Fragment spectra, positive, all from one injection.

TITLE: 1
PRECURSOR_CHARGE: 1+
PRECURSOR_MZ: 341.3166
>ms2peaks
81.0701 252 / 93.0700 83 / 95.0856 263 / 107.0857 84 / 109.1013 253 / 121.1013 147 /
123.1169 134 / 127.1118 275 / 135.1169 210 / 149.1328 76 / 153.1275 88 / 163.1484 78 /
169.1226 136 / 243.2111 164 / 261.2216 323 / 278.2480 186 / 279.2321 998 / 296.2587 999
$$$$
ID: Tentative composition C20H41N2O2+. Another ion of the same compound would help confirm this. tR 618 s.
Fragment ions: 81.0701 = C6H9+; 93.0700 = C7H9+; 95.0856 = C7H11+; 107.0857 = C8H11+; 109.1013 = C8H13+; 121.1013 = C9H13+; 123.1169 = C9H15+; 127.1118 = C8H15O+; 135.1169 = C10H15+; 149.1328 = C11H17+ loss of C9H24N2O2; 153.1275 = C10H17O+ loss of C10H24N2O; 163.1484 = C12H19+ loss of C8H22N2O2; 169.1226 = C10H17O2+ loss of C10H24N2; 278.2480 = C18H32NO+ loss of C2H9NO; 296.2587 = C18H34NO2+ loss of C2H7N

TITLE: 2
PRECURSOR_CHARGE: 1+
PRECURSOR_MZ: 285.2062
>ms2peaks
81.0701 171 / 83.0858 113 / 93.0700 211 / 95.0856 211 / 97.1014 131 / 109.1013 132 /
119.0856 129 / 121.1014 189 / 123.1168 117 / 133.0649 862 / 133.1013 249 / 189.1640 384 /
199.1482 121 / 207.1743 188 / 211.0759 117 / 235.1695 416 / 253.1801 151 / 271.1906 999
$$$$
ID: Likely formula C16H28O4 ([M+H]+, ion C16H29O4+). tR 620 s.
Fragment ions: 81.0701 = C6H9+; 83.0858 = C6H11+; 93.0700 = C7H9+ loss of C9H20O4; 95.0856 = C7H11+ loss of C9H18O4; 97.1014 = C7H13+ loss of C9H16O4; 109.1013 = C8H13+ loss of C8H16O4; 119.0856 = C9H11+ loss of C7H18O4; 121.1014 = C9H13+ loss of C7H16O4; 123.1168 = C9H15+ loss of C7H14O4; 133.0649 = C9H9O+ loss of C7H20O3; 133.1013 = C10H13+ loss of C6H16O4; 189.1640 = C14H21+ loss of C2H8O4; 199.1482 = C15H19+ loss of CH10O4; 207.1743 = C14H23O+ loss of C2H6O3; 235.1695 = C15H23O2+ loss of CH6O2; 253.1801 = C15H25O3+ loss of CH4O; 271.1906 = C15H27O4+ loss of CH2

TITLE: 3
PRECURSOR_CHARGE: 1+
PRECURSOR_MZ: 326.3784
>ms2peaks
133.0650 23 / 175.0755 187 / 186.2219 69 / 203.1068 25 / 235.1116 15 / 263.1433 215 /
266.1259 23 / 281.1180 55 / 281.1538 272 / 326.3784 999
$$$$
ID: Tentative composition C22H48N+. This scan alone may not settle the call. tR 620 s.

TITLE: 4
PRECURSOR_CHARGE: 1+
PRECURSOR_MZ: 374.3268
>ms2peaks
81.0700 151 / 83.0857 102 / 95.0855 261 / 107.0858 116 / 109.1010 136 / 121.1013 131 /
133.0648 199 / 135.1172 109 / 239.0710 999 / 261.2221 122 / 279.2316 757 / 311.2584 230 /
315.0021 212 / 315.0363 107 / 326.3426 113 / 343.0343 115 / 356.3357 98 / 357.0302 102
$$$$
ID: Tentative composition C21H44NO4+. tR 621 s.
Fragment ions: 81.0700 = C6H9+; 83.0857 = C6H11+; 95.0855 = C7H11+; 107.0858 = C8H11+; 109.1010 = C8H13+; 121.1013 = C9H13+; 133.0648 = C9H9O+; 135.1172 = C10H15+; 261.2221 = C18H29O+ loss of C3H15NO3; 279.2316 = C18H31O2+ loss of C3H13NO2; 311.2584 = C19H35O3+ loss of C2H9NO

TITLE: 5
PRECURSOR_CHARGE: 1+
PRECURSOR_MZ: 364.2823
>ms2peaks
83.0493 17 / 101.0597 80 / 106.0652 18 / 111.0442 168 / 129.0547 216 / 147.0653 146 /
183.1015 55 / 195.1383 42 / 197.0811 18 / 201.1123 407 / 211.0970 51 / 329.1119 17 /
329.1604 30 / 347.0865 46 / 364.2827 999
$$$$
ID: By mass alone: 129.0547 C6H9O3+, 111.0442 C6H7O2+. tR 622 s.

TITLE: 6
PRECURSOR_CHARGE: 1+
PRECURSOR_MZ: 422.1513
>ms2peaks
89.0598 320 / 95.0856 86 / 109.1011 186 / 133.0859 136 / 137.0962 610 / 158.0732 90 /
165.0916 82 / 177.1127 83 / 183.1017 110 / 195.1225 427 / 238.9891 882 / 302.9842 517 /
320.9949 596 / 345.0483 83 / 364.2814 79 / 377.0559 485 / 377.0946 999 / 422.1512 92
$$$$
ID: Mass differences fit C2H7N to 377.0946. By mass alone: 137.0962 C9H13O+, 109.1011 C8H13+, 95.0856 C7H11+, 89.0598 C4H9O2+. Commonly read as 89.0598 (polyethylene glycol unit), though other structures fit. tR 623 s.

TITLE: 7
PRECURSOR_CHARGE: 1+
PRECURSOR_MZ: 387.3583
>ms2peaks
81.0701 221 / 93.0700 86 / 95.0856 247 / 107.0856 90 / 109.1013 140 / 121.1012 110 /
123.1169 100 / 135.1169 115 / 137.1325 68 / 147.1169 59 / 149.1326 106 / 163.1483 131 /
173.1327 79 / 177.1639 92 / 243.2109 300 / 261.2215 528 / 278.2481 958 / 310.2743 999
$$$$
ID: By mass alone: 173.1327 C13H17+, 163.1483 C12H19+, 149.1326 C11H17+, 147.1169 C11H15+, 137.1325 C10H17+, 135.1169 C10H15+, 123.1169 C9H15+, 121.1012 C9H13+, 109.1013 C8H13+, 107.0856 C8H11+, 95.0856 C7H11+, 93.0700 C7H9+, 81.0701 C6H9+. Candidate ion formulas, none certain: C22H47N2O3+ 0.16. tR 624 s.

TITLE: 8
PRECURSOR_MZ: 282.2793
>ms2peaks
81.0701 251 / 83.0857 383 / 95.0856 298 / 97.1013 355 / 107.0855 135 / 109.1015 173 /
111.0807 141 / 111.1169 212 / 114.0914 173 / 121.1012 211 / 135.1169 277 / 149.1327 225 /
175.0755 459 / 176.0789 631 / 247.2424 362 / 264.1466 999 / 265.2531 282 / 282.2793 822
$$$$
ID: Ion formula C18H36NO+; adduct and structure open. tR 625 s.
Fragment ions: 81.0701 = C6H9+; 83.0857 = C6H11+ loss of C12H25NO; 95.0856 = C7H11+ loss of C11H25NO; 97.1013 = C7H13+ loss of C11H23NO; 107.0855 = C8H11+ loss of C10H25NO; 109.1015 = C8H13+ loss of C10H23NO; 111.0807 = C7H11O+ loss of C11H25N; 111.1169 = C8H15+ loss of C10H21NO; 114.0914 = C6H12NO+ loss of C12H24; 121.1012 = C9H13+ loss of C9H23NO; 135.1169 = C10H15+ loss of C8H21NO; 149.1327 = C11H17+ loss of C7H19NO; 247.2424 = C18H31+ loss of H2O + NH3; 265.2531 = C18H33O+ loss of NH3; 282.2793 = C18H36NO+ precursor

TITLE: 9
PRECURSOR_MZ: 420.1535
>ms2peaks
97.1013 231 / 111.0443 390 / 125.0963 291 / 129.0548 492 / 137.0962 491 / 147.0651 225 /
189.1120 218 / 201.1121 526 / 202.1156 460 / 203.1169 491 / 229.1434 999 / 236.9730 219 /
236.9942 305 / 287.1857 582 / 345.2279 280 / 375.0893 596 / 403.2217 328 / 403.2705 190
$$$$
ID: Tentative composition C21H23N3NaO5+. tR 625 s.

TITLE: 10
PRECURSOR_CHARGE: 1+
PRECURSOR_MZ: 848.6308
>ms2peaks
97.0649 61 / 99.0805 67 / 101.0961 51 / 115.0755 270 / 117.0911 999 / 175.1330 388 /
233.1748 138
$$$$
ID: Likely CC(O)COC(C)COC(C)COC(C)COC(C)COC(C)COC(C)COC(C)COC(C)COC(C)COC(C)COC(C)COC(C)COC(C)CO (C42H86O15, [M+NH4]+). Class: Organooxygen compounds. tR 625 s.
Fragment ions: 97.0649 = C6H9O+; 99.0805 = C6H11O+; 101.0961 = C6H13O+; 115.0755 = C6H11O2+; 117.0911 = C6H13O2+; 175.1330 = C9H19O3+; 233.1748 = C12H25O4+
Candidates for C42H86O15 [M+NH4]+, with the chance of each: CC(O)COC(C)COC(C)COC(C)COC(C)COC(C)COC(C)COC(C)COC(C)COC(C)COC(C)COC(C)COC(C)COC(C)CO, p=0.78; other, p=0.22

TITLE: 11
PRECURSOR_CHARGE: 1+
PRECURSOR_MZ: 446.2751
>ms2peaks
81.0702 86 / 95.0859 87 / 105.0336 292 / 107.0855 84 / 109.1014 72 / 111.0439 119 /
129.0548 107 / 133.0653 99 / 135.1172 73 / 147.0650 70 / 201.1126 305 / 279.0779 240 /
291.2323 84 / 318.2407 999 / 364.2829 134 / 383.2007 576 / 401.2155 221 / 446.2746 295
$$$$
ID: Likely formula C22H36O8 ([M+NH4]+, ion C22H40NO8+). This scan alone may not settle the call. tR 627 s.
Fragment ions: 81.0702 = C6H9+; 95.0859 = C7H11+; 105.0336 = C7H5O+; 107.0855 = C8H11+; 109.1014 = C8H13+; 111.0439 = C6H7O2+; 129.0548 = C6H9O3+; 133.0653 = C9H9O+; 135.1172 = C10H15+; 147.0650 = C6H11O4+; 201.1126 = C10H17O4+; 291.2323 = C19H31O2+ loss of C3H9NO6; 401.2155 = C20H33O8+ loss of C2H7N; 446.2746 = C22H40NO8+ precursor

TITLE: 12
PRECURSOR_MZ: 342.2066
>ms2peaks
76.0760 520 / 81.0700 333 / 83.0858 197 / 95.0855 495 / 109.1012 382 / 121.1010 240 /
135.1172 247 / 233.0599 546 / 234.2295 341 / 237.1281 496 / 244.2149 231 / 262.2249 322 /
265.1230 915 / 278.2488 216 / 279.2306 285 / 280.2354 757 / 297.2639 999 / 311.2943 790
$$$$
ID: Tentative composition C21H28NO3+. This scan alone may not settle the call. tR 628 s.

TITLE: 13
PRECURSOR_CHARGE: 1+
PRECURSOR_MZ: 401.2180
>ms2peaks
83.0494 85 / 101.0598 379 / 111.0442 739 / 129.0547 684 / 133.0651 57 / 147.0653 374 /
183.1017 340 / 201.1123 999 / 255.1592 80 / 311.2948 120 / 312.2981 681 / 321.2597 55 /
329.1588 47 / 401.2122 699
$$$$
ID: Possibly a dimer of the ion at 201.1123. By mass alone: 111.0442 C6H7O2+, 101.0598 C5H9O2+, 83.0494 C5H7O+. Candidate ion formulas, none certain: C20H33O8+ 0.47. tR 629 s.

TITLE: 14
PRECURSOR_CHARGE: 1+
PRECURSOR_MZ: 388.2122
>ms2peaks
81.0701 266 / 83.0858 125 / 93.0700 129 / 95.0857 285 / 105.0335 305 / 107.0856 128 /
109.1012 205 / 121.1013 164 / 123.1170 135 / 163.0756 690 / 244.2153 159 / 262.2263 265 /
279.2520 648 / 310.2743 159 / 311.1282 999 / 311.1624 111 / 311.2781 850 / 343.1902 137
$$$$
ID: Likely formula C22H26O5 ([M+NH4]+, ion C22H30NO5+). This scan alone may not settle the call. tR 631 s.
Fragment ions: 81.0701 = C6H9+; 83.0858 = C6H11+; 93.0700 = C7H9+; 95.0857 = C7H11+; 105.0335 = C7H5O+; 107.0856 = C8H11+; 109.1012 = C8H13+; 121.1013 = C9H13+; 123.1170 = C9H15+; 163.0756 = C10H11O2+; 311.1282 = C19H19O4+ loss of C3H11NO; 343.1902 = C21H27O4+ loss of CH3NO

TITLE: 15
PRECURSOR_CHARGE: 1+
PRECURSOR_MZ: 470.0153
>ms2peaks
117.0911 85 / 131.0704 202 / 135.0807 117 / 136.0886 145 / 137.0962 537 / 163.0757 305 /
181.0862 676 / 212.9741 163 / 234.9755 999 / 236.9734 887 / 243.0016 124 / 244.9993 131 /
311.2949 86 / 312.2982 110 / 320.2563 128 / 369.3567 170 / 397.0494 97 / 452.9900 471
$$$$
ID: Mass differences fit NH3 to 452.9900. By mass alone: 137.0962 C9H13O+, 135.0807 C9H11O+, 131.0704 C6H11O3+. tR 631 s.

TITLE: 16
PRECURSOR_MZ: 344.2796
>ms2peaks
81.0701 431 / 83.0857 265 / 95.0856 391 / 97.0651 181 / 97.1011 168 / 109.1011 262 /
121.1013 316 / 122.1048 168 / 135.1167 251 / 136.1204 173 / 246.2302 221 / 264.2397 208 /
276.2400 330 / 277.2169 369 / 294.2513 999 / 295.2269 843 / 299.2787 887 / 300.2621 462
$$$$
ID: Likely formula C19H34O4 ([M+NH4]+, ion C19H38NO4+). tR 633 s.
Fragment ions: 81.0701 = C6H9+; 83.0857 = C6H11+; 95.0856 = C7H11+; 97.0651 = C6H9O+; 97.1011 = C7H13+; 109.1011 = C8H13+; 121.1013 = C9H13+; 135.1167 = C10H15+; 277.2169 = C18H29O2+ loss of CH9NO2; 295.2269 = C18H31O3+ loss of CH7NO

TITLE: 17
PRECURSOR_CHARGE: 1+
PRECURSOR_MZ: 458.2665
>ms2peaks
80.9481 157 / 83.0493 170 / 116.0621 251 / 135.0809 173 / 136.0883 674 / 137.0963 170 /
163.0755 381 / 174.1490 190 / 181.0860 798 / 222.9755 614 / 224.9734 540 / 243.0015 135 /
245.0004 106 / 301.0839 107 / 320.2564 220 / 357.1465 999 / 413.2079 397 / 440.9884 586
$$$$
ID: Mass differences fit C2H7N to 413.2079. Candidate ion formulas, none certain: C23H41NO6P+ 0.54. The first would be C23H40NO6P as [M+H]+. If C23H41NO6P+: fragment formulas: 413.2079 C21H34O6P+, 357.1465 C17H26O6P+, 301.0839 C13H18O6P+, 181.0860 C10H13O3+, 174.1490 C9H20NO2+, 163.0755 C10H11O2+, 137.0963 C9H13O+, 135.0809 C9H11O+, 83.0493 C5H7O+. tR 634 s.

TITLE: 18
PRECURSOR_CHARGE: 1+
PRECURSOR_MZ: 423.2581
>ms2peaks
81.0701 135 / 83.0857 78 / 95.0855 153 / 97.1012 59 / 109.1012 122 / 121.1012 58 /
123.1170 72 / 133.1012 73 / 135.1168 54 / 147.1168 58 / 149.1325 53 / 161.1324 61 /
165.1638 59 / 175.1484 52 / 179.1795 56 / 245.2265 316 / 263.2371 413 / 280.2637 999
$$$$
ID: By mass alone: 165.1638 C12H21+, 161.1324 C12H17+, 149.1325 C11H17+, 147.1168 C11H15+, 135.1168 C10H15+, 133.1012 C10H13+, 123.1170 C9H15+, 121.1012 C9H13+, 109.1012 C8H13+, 97.1012 C7H13+, 95.0855 C7H11+, 83.0857 C6H11+, 81.0701 C6H9+. Candidate ion formulas, none certain: C25H35N4S+ 0.15. tR 634 s.

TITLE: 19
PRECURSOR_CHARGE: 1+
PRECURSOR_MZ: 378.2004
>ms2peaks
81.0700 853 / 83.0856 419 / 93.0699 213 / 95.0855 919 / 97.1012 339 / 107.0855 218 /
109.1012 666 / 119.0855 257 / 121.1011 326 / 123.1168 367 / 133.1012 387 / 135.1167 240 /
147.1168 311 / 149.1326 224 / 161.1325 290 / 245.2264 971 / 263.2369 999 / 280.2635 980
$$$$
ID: By mass alone: 161.1325 C12H17+, 149.1326 C11H17+, 147.1168 C11H15+, 135.1167 C10H15+, 133.1012 C10H13+, 123.1168 C9H15+, 121.1011 C9H13+, 119.0855 C9H11+, 109.1012 C8H13+, 107.0855 C8H11+, 97.1012 C7H13+, 95.0855 C7H11+, 93.0699 C7H9+, 83.0856 C6H11+, 81.0700 C6H9+. tR 634 s.

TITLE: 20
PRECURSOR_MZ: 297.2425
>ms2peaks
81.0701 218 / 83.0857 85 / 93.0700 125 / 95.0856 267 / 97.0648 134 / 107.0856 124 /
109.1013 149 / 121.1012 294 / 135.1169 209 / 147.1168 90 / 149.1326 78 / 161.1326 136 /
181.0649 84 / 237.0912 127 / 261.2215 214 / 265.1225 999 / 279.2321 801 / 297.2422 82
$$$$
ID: Ion formula C18H33O3+; adduct and structure open. tR 635 s.
Fragment ions: 81.0701 = C6H9+; 83.0857 = C6H11+; 93.0700 = C7H9+; 95.0856 = C7H11+; 97.0648 = C6H9O+; 107.0856 = C8H11+ loss of C10H22O3; 109.1013 = C8H13+ loss of C10H20O3; 121.1012 = C9H13+ loss of C9H20O3; 135.1169 = C10H15+ loss of C8H18O3; 147.1168 = C11H15+ loss of C7H18O3; 149.1326 = C11H17+ loss of C7H16O3; 161.1326 = C12H17+ loss of C6H16O3; 261.2215 = C18H29O+ loss of 2 H2O; 279.2321 = C18H31O2+ loss of H2O; 297.2422 = C18H33O3+ precursor

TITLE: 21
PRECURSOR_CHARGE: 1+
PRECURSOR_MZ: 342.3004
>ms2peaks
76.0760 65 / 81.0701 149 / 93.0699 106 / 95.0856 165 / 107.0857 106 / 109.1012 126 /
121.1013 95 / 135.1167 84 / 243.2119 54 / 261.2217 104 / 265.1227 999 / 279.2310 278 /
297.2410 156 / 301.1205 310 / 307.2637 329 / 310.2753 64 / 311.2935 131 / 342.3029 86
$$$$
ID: Tentative composition C20H40NO3+. tR 636 s.

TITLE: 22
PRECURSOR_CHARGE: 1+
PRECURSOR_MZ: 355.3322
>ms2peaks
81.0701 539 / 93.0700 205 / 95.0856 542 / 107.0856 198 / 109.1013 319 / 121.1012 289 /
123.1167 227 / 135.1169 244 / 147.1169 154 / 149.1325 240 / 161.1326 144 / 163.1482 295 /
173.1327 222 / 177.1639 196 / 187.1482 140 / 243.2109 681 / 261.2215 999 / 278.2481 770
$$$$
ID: By mass alone: 163.1482 C12H19+, 149.1325 C11H17+, 147.1169 C11H15+, 135.1169 C10H15+, 123.1167 C9H15+, 121.1012 C9H13+, 109.1013 C8H13+, 107.0856 C8H11+, 95.0856 C7H11+, 93.0700 C7H9+, 81.0701 C6H9+. Candidate ion formulas, none certain: C21H43N2O2+ 0.36. tR 638 s.

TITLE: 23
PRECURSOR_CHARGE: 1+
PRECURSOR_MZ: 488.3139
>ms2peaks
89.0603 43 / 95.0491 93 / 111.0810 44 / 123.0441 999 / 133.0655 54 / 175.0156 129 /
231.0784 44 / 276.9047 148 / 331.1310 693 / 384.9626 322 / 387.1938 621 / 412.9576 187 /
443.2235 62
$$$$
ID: Tentative composition C25H47NO6P+. tR 640 s.
Fragment ions: 95.0491 = C6H7O+; 111.0810 = C7H11O+; 123.0441 = C7H7O2+; 133.0655 = C9H9O+; 175.0156 = C6H8O4P+; 231.0784 = C10H16O4P+; 331.1310 = C15H24O6P+ loss of C10H23N; 387.1938 = C19H32O6P+ loss of C6H15N

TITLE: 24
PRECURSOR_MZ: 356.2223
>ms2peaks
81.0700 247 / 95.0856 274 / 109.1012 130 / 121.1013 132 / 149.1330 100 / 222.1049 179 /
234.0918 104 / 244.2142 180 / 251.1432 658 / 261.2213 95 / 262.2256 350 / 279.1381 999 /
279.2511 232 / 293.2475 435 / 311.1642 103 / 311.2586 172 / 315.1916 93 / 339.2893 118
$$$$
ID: Ion formula C22H30NO3+; adduct and structure open. This scan alone may not settle the call. tR 640 s.
Fragment ions: 81.0700 = C6H9+; 95.0856 = C7H11+; 109.1012 = C8H13+; 121.1013 = C9H13+; 149.1330 = C11H17+; 222.1049 = C16H14O+•; 251.1432 = C18H19O+ loss of C4H11NO2; 279.1381 = C19H19O2+ loss of C3H11NO; 311.1642 = C20H23O3+ loss of C2H7N

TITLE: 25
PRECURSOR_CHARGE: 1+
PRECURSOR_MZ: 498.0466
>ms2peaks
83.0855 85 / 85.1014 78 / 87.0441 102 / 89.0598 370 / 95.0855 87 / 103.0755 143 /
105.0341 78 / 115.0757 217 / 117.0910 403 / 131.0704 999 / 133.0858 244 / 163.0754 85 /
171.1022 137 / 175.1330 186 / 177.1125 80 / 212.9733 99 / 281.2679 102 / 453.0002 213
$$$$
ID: By mass alone: 171.1022 C9H15O3+, 131.0704 C6H11O3+, 115.0757 C6H11O2+, 103.0755 C5H11O2+, 95.0855 C7H11+, 89.0598 C4H9O2+, 87.0441 C4H7O2+, 85.1014 C6H13+, 83.0855 C6H11+. Commonly read as 89.0598 (polyethylene glycol unit), though other structures fit. tR 641 s.

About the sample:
Source given for the study: environmental samples
Acquired on: Q Exactive
Study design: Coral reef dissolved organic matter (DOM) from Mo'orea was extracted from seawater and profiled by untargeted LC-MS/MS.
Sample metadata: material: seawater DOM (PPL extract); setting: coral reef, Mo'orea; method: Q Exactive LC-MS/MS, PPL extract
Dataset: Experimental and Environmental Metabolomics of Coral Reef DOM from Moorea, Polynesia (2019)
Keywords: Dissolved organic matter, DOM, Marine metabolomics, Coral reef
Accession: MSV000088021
